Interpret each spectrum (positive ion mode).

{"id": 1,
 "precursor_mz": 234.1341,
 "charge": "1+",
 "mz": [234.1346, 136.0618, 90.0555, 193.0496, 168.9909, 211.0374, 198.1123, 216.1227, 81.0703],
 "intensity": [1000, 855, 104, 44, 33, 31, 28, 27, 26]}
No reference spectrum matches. No confident formula. Low-mass fragments fit 136.0618 C5H6N5+, 90.0555 C3H8NO2+. Possible markers: 136.0618 (protonated adenine). Retention 2.6 min.

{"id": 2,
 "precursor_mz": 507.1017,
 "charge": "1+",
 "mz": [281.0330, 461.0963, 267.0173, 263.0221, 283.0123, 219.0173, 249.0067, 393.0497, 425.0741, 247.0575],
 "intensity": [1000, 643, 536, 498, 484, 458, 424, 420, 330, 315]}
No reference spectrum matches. No confident formula. Neutral losses: CH2O2 to 461.0963. Retention 2.6 min.

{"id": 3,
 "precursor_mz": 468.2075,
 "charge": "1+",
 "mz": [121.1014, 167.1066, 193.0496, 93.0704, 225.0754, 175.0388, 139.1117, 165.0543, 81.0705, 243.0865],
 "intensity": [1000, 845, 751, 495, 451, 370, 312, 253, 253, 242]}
C19H34NO12+; most likely C19H30O12 as [M+NH4]+. No structure assigned. (p = 0.78). Retention 2.6 min.
Annotated peaks: 81.0705: C6H9+ | 93.0704: C7H9+ | 121.1014: C9H13+ | 139.1117: C9H15O+ | 165.0543: C9H9O3+ | 167.1066: C10H15O2+ | 175.0388: C10H7O3+ | 193.0496: C10H9O4+ | 225.0754: C11H13O5+ | 243.0865: C11H15O6+

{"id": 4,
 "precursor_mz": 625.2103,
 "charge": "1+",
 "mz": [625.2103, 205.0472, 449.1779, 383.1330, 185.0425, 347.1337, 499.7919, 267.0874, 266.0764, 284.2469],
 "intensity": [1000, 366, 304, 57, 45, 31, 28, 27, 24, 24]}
C27H38NaO15+; most likely C27H38O15 as [M+Na]+. No structure assigned. (p = 0.89). Retention 2.6 min.
Annotated peaks: 185.0425: C6H10NaO5+ | 205.0472: C9H10NaO4+ | 267.0874: C13H15O6+ | 347.1337: C15H23O9+ | 449.1779: C21H30NaO9+ | 625.2103: C27H38NaO15+ (precursor)

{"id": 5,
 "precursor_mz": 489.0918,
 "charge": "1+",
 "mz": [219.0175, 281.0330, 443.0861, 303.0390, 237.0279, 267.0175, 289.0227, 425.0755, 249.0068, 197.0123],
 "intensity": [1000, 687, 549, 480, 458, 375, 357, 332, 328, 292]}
Likely metal adduct ion. (p = 0.58). Retention 2.7 min.

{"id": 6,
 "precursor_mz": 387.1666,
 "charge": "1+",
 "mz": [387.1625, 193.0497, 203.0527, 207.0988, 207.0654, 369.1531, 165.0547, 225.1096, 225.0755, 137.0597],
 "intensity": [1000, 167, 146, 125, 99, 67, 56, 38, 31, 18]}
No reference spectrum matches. No confident formula. Retention 2.7 min.

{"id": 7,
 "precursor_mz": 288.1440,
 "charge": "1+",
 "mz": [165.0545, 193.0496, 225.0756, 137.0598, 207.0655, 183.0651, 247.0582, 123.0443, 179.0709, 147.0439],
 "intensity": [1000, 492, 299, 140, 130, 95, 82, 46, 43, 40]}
C13H22NO6+; most likely C13H18O6 as [M+NH4]+. No structure assigned. (p = 0.96). Retention 2.7 min.
Possible structures for C13H18O6 [M+NH4]+ (probability): CCOC(=O)CC1C(C(=O)OC)=COC(C)C1C=O 0.06 | CCOC(=O)C=CC=CCC(C(=O)OC)C(=O)OC 0.04 | CCOC(=O)C=C1CC(C(=O)OC)C(C(=O)OC)C1 0.04 | something else 0.86
Annotated peaks: 123.0443: C7H7O2+ | 137.0598: C8H9O2+ | 179.0709: C10H11O3+ | 183.0651: C9H11O4+ | 193.0496: C10H9O4+ (C3H13NO2 lost) | 207.0655: C11H11O4+ (C2H11NO2 lost) | 225.0756: C11H13O5+ (C2H9NO lost)

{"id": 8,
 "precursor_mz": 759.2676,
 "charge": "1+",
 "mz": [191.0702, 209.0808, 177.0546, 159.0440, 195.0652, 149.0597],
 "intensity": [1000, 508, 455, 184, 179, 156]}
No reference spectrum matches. Formula candidates: C38H47O14S+ 0.59; C34H47O19+ 0.14. Top candidate: [M+H]+ of C38H46O14S. Under C38H47O14S+: assigned ions: 209.0808 C11H13O4+, 195.0652 C10H11O4+, 191.0702 C11H11O3+, 177.0546 C10H9O3+, 159.0440 C10H7O2+, 149.0597 C9H9O2+. Retention 2.8 min.

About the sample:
Species: Stachytarpheta cayennensis
Acquired on: Q Exactive
Sample metadata: material: plant; method: C18 reverse phase, positive mode, Q Exactive; latitude and longitude as deposited: 21.62 N, 158.02 W; extract: methanol-water (4:1)
Project: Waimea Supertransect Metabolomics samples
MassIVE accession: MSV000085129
